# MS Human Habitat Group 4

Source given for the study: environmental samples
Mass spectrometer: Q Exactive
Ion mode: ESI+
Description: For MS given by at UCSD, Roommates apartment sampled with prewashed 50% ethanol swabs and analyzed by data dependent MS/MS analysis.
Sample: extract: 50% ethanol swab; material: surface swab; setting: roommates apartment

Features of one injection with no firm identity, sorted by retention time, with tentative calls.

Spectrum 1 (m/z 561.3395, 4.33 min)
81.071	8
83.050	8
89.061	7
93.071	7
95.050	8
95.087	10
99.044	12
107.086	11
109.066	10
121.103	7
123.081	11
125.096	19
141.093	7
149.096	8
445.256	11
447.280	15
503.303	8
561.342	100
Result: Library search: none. No formula scored well. Fragments with one fitting formula: 149.096 C10H13O+, 125.096 C8H13O+, 123.081 C8H11O+, 107.086 C8H11+, 99.044 C5H7O2+, 95.050 C6H7O+, 83.050 C5H7O+.

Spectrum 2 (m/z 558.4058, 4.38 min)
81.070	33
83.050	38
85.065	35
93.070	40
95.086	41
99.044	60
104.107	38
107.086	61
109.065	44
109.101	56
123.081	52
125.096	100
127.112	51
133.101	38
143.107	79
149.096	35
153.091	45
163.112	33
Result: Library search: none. Candidate ion formulas, none certain: C34H57NO3P+, score 0.11. Fragments with one fitting formula: 163.112 C11H15O+, 143.107 C8H15O2+, 133.101 C10H13+, 127.112 C8H15O+, 125.096 C8H13O+, 123.081 C8H11O+, 109.101 C8H13+, 109.065 C7H9O+, 107.086 C8H11+, 104.107 C5H14NO+, 99.044 C5H7O2+, 95.086 C7H11+, 93.070 C7H9+, 85.065 C5H9O+, 83.050 C5H7O+, 81.070 C6H9+. Often a marker: 104.107 (choline); isomers are possible.

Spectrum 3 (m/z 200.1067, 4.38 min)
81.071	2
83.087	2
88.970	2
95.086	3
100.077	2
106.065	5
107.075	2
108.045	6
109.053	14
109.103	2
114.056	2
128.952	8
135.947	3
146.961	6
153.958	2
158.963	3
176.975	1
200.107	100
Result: Tentative composition C13H14NO+. The call may need more than this one scan.

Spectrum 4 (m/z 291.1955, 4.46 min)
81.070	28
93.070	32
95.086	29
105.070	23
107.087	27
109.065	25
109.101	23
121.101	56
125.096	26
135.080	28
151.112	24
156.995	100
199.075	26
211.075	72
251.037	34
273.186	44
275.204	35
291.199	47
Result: The ion is C18H27O3+. This scan alone may not settle the call.

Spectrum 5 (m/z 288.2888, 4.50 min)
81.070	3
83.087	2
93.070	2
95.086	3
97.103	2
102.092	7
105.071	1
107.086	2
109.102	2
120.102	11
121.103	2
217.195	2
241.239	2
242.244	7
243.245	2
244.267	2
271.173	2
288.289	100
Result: The ion is C17H38NO2+. This scan alone may not settle the call.

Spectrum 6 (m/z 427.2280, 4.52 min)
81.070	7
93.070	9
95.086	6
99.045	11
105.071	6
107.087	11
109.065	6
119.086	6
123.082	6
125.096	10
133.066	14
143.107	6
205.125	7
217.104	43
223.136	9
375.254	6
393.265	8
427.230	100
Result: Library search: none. No formula scored well. Fragments with one fitting formula: 143.107 C8H15O2+, 125.096 C8H13O+, 119.086 C9H11+, 109.065 C7H9O+, 95.086 C7H11+, 93.070 C7H9+, 81.070 C6H9+.

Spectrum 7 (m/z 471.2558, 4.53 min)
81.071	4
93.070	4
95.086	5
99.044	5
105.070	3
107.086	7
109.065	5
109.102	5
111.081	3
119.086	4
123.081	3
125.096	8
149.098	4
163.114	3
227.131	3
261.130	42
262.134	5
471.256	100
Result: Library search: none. No formula scored well. Fragments with one fitting formula: 125.096 C8H13O+, 123.081 C8H11O+, 119.086 C9H11+, 111.081 C7H11O+, 109.102 C8H13+, 109.065 C7H9O+, 107.086 C8H11+, 105.070 C8H9+, 99.044 C5H7O2+, 95.086 C7H11+, 93.070 C7H9+, 81.071 C6H9+.

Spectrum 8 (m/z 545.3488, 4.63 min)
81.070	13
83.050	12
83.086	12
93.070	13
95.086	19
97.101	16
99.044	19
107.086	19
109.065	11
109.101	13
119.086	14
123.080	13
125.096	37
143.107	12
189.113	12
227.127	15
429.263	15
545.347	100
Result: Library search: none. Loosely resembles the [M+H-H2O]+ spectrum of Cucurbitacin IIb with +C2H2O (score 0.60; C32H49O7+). Candidate ion formulas, none certain: C32H49O7+, score 0.19. Fragments with one fitting formula: 143.107 C8H15O2+, 125.096 C8H13O+, 123.080 C8H11O+, 119.086 C9H11+, 109.101 C8H13+, 109.065 C7H9O+, 107.086 C8H11+, 99.044 C5H7O2+, 97.101 C7H13+, 95.086 C7H11+, 93.070 C7H9+, 83.086 C6H11+, 83.050 C5H7O+, 81.070 C6H9+.

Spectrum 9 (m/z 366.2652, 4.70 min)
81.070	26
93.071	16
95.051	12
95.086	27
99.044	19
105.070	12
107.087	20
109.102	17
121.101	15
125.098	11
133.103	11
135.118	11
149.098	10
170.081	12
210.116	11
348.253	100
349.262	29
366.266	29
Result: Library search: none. No formula scored well. Fragments with one fitting formula: 121.101 C9H13+, 109.102 C8H13+, 105.070 C8H9+, 99.044 C5H7O2+, 95.086 C7H11+, 81.070 C6H9+.

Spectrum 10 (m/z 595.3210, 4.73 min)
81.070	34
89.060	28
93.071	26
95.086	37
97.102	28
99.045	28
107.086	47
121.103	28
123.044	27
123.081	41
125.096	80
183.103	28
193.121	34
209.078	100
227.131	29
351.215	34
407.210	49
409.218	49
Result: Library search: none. No formula scored well. Fragments with one fitting formula: 125.096 C8H13O+, 123.081 C8H11O+, 107.086 C8H11+, 99.045 C5H7O2+, 97.102 C7H13+, 95.086 C7H11+, 89.060 C4H9O2+, 81.070 C6H9+. Often a marker: 89.060 (polyethylene glycol unit); isomers are possible.

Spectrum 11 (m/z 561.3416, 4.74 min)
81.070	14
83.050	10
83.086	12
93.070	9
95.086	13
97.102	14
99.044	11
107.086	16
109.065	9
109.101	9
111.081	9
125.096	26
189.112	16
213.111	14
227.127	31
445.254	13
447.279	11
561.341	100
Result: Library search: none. Candidate ion formulas, none certain: C32H49O8+, score 0.84. Under C32H49O8+: fragment formulas: 227.127 C12H19O4+, 213.111 C11H17O4+, 189.112 C9H17O4+, 125.096 C8H13O+, 111.081 C7H11O+, 109.101 C8H13+, 109.065 C7H9O+, 107.086 C8H11+, 99.044 C5H7O2+, 97.102 C7H13+, 95.086 C7H11+, 93.070 C7H9+, 83.086 C6H11+, 83.050 C5H7O+, 81.070 C6H9+.

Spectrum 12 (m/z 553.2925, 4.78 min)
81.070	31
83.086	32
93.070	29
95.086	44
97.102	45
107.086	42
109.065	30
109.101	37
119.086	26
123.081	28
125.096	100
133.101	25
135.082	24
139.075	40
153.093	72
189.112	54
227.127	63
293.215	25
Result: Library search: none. No formula scored well. Fragments with one fitting formula: 133.101 C10H13+, 125.096 C8H13O+, 123.081 C8H11O+, 119.086 C9H11+, 109.101 C8H13+, 109.065 C7H9O+, 107.086 C8H11+, 97.102 C7H13+, 95.086 C7H11+, 93.070 C7H9+, 83.086 C6H11+, 81.070 C6H9+.

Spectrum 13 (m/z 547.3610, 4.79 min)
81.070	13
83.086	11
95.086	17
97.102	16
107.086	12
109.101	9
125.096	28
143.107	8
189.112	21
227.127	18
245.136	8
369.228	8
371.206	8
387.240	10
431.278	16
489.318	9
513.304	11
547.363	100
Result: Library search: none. Candidate ion formulas, none certain: C32H51O7+, score 0.41. Fragments with one fitting formula: 143.107 C8H15O2+, 125.096 C8H13O+, 109.101 C8H13+, 107.086 C8H11+, 97.102 C7H13+, 95.086 C7H11+, 83.086 C6H11+, 81.070 C6H9+.

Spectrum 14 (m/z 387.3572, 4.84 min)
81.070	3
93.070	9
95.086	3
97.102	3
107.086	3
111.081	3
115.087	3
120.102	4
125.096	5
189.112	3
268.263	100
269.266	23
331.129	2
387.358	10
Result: C22H47N2O3+; most likely C22H47N2O3 as [M]+. No structure assigned. Likely class: Fatty Acyls.
Candidates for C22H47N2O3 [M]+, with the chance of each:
  CCCCCCCCCCCCCC(=O)NCCC[N+](C)(C)CC(O)CO: 0.40
  not listed: 0.60
Peaks:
  93.070 C7H9+
  120.102 C5H14NO2+
  125.096 C8H13O+
  268.263 C17H34NO+
  387.358 C22H47N2O3+ precursor

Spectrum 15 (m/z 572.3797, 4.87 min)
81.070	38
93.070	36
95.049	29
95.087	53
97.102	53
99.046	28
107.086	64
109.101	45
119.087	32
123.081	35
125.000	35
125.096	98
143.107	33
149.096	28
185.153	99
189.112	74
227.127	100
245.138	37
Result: Tentative composition C30H54NO9+. The call may need more than this one scan.
Peaks:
  81.070 C6H9+
  93.070 C7H9+
  95.049 C6H7O+
  97.102 C7H13+
  107.086 C8H11+
  109.101 C8H13+
  123.081 C8H11O+
  125.096 C8H13O+
  143.107 C8H15O2+
  149.096 C10H13O+
  185.153 C11H21O2+
  189.112 C9H17O4+
  227.127 C12H19O4+
  245.138 C12H21O5+

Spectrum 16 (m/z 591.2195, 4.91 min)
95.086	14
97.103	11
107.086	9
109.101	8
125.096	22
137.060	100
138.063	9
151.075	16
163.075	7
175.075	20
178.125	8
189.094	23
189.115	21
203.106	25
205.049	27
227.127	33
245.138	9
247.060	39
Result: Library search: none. No formula scored well. Fragments with one fitting formula: 125.096 C8H13O+, 109.101 C8H13+, 107.086 C8H11+, 95.086 C7H11+.

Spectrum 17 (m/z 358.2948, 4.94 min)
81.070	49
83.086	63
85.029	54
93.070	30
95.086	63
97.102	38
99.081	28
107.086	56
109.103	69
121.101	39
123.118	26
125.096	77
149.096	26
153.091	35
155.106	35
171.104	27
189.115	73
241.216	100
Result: C20H40NO4+; most likely C20H36O4 as [M+NH4]+. No structure assigned.
Peaks:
  81.070 C6H9+
  83.086 C6H11+
  85.029 C4H5O2+
  93.070 C7H9+
  95.086 C7H11+
  97.102 C7H13+
  99.081 C6H11O+
  107.086 C8H11+
  121.101 C9H13+
  125.096 C8H13O+
  149.096 C10H13O+
  153.091 C9H13O2+
  155.106 C9H15O2+
  241.216 C15H29O2+

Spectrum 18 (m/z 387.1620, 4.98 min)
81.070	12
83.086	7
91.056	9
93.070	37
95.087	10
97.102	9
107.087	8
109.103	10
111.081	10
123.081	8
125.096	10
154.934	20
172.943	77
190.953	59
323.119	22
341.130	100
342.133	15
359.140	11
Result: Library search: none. No formula scored well. Fragments with one fitting formula: 125.096 C8H13O+, 123.081 C8H11O+, 111.081 C7H11O+, 97.102 C7H13+, 93.070 C7H9+, 83.086 C6H11+, 81.070 C6H9+.

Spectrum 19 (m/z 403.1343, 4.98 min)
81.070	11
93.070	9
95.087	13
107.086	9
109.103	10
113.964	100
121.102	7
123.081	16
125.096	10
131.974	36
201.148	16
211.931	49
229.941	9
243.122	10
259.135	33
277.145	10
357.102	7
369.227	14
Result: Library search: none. No formula scored well. Fragments with one fitting formula: 125.096 C8H13O+, 123.081 C8H11O+, 121.102 C9H13+, 107.086 C8H11+, 93.070 C7H9+, 81.070 C6H9+.

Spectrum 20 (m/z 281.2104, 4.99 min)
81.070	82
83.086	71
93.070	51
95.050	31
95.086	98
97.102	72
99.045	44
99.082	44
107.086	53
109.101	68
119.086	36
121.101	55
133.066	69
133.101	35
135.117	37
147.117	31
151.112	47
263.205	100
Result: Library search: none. No formula scored well. Fragments with one fitting formula: 147.117 C11H15+, 135.117 C10H15+, 133.101 C10H13+, 121.101 C9H13+, 119.086 C9H11+, 109.101 C8H13+, 107.086 C8H11+, 99.045 C5H7O2+, 97.102 C7H13+, 95.086 C7H11+, 95.050 C6H7O+, 93.070 C7H9+, 83.086 C6H11+, 81.070 C6H9+.

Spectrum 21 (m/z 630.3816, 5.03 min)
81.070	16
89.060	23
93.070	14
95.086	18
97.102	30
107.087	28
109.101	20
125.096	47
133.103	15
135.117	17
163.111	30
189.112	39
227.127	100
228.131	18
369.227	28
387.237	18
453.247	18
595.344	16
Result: C32H56NO11+; most likely C32H52O11 as [M+NH4]+. No structure assigned.
Peaks:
  81.070 C6H9+
  89.060 C4H9O2+
  93.070 C7H9+
  95.086 C7H11+
  97.102 C7H13+
  109.101 C8H13+
  125.096 C8H13O+
  135.117 C10H15+
  163.111 C11H15O+
  189.112 C9H17O4+
  227.127 C12H19O4+
  369.227 C20H33O6+
  387.237 C20H35O7+
  453.247 C24H37O8+

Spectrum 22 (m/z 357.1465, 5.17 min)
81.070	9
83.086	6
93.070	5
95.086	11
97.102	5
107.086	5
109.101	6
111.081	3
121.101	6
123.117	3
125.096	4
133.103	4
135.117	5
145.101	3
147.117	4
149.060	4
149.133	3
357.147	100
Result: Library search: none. No formula scored well. Fragments with one fitting formula: 149.133 C11H17+, 147.117 C11H15+, 145.101 C11H13+, 135.117 C10H15+, 125.096 C8H13O+, 123.117 C9H15+, 121.101 C9H13+, 111.081 C7H11O+, 109.101 C8H13+, 107.086 C8H11+, 97.102 C7H13+, 95.086 C7H11+, 93.070 C7H9+, 83.086 C6H11+, 81.070 C6H9+.

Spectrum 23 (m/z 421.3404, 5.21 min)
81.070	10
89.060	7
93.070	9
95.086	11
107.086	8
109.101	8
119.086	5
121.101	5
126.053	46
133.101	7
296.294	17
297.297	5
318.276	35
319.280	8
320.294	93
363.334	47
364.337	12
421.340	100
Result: [M+Na]+ of C23H46N2O3; a weak lead is pendecamaine, CCCCCCCCCCCCCCCC(=O)NCCC[N+](C)(C)CC(=O)[O-] or something close to it.
Peaks:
  81.070 C6H9+
  93.070 C7H9+
  95.086 C7H11+
  107.086 C8H11+
  109.101 C8H13+
  119.086 C9H11+
  121.101 C9H13+
  126.053 C4H9NNaO2+
  133.101 C10H13+
  296.294 C19H38NO+
  318.276 C19H37NNaO+
  320.294 C21H38NO+
  363.334 C21H44N2NaO+
  421.340 C23H46N2NaO3+ precursor

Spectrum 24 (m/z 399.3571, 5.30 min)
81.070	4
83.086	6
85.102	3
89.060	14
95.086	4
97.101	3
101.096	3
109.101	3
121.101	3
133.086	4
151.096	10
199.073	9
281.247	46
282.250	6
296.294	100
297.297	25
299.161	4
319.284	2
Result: Likely pendecamaine, CCCCCCCCCCCCCCCC(=O)NCCC[N+](C)(C)CC(=O)[O-] or a close isomer (C23H46N2O3, [M+H]+). Likely class: Carboxylic acids and derivatives.
Candidates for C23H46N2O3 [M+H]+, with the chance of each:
  pendecamaine, CCCCCCCCCCCCCCCC(=O)NCCC[N+](C)(C)CC(=O)[O-]: 0.74
  not listed: 0.26
Peaks:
  83.086 C6H11+
  95.086 C7H11+
  281.247 C18H33O2+
  296.294 C19H38NO+

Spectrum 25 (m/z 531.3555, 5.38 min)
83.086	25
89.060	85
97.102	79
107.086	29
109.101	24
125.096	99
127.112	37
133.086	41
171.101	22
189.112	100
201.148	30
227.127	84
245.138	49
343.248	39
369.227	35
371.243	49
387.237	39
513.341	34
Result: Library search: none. Candidate ion formulas, none certain: C27H52N2O6P+, score 0.10. Fragments with one fitting formula: 133.086 C6H13O3+, 127.112 C8H15O+, 125.096 C8H13O+, 109.101 C8H13+, 107.086 C8H11+, 97.102 C7H13+, 89.060 C4H9O2+, 83.086 C6H11+. Often a marker: 133.086 (polyethylene glycol unit), 89.060 (polyethylene glycol unit); isomers are possible.
